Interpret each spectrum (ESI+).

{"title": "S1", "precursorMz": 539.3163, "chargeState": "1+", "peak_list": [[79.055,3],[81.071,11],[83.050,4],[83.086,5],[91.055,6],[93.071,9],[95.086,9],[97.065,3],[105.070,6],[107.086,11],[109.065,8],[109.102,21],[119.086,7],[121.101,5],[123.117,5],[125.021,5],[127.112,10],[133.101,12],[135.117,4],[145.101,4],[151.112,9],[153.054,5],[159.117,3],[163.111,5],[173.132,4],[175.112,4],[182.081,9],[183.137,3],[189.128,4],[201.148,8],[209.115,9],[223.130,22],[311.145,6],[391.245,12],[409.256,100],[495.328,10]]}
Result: Mass differences fit CO2 to 495.328. Small ions: 151.112 C10H15O+, 133.101 C10H13+, 127.112 C8H15O+, 123.117 C9H15+, 119.086 C9H11+, 109.102 C8H13+, 109.065 C7H9O+, 107.086 C8H11+, 105.070 C8H9+, 95.086 C7H11+, 93.071 C7H9+, 91.055 C7H7+, 81.071 C6H9+. No confident formula. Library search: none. RT = 13.6 min

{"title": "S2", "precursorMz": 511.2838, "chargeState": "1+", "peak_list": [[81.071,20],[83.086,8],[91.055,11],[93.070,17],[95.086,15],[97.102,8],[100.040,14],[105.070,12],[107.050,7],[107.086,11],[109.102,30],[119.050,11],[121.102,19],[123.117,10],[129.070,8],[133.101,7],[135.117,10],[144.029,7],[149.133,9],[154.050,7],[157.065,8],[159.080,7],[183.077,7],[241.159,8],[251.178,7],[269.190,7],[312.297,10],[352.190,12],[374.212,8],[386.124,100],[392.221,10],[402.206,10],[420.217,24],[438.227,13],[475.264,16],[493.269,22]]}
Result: Mass differences fit 2 H2O to 475.264. Small ions: 154.050 C7H8NO3+, 149.133 C11H17+, 144.029 C5H6NO4+, 135.117 C10H15+, 133.101 C10H13+, 129.070 C10H9+, 123.117 C9H15+, 121.102 C9H13+, 109.102 C8H13+, 107.086 C8H11+, 107.050 C7H7O+, 105.070 C8H9+, 100.040 C4H6NO2+, 97.102 C7H13+, 95.086 C7H11+, 93.070 C7H9+, 91.055 C7H7+, 83.086 C6H11+. No confident formula. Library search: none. RT = 13.8 min

{"title": "S3", "precursorMz": 747.4656, "chargeState": "1+", "peak_list": [[72.920,16],[78.961,16],[81.070,48,"C6H9+"],[83.086,18,"C6H11+"],[84.921,18],[93.071,40,"C7H9+"],[95.086,53,"C7H11+"],[107.086,29,"C8H11+"],[109.101,48,"C8H13+"],[112.025,20],[119.086,25,"C9H11+"],[127.073,100,"C5H12NaO2+"],[133.101,42,"C10H13+"],[135.117,23,"C10H15+"],[230.267,20],[292.927,20],[616.955,20],[691.310,29],[731.459,30]]}
Result: [M+Na]+ of C40H68O11; probably Nigericin, COC1CC(CC2CCC(C)C(C(C)C(=O)O)O2)OC2(OC(C)(C3CCC(C)(C4OC(C5OC(O)(CO)C(C)CC5C)CC4C)O3)CC2C)C1C or a near isomer. This ion alone may not settle the call. RT = 13.8 min

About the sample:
Source given for the study: Streptomyces
Acquired on: Q Exactive
Extract: methanol
Data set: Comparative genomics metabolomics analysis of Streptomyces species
